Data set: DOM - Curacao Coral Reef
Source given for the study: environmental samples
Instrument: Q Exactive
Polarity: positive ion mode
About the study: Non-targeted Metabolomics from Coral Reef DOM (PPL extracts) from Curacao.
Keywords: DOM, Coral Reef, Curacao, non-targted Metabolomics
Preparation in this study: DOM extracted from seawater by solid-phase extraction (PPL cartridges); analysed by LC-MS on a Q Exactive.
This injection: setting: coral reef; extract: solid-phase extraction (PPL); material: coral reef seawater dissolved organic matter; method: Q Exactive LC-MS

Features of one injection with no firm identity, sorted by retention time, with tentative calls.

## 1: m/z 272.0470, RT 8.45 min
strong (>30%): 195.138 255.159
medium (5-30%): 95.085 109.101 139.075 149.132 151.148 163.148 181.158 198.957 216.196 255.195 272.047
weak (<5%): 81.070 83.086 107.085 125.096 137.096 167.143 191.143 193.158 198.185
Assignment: No confident match or formula.

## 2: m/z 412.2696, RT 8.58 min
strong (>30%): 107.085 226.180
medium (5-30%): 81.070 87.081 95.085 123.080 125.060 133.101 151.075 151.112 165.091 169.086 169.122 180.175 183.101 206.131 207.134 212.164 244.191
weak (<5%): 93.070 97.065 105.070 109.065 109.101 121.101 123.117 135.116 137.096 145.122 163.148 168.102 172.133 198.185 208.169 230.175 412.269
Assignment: The ion is C22H38NO6+. A better scan would help confirm this. Estimated probability 0.91.

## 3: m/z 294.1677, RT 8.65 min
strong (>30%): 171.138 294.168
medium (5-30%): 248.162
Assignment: Best ion formula, uncertain: C14H25NNaO4+. Another ion of the same compound would help confirm this. Estimated probability 0.89.
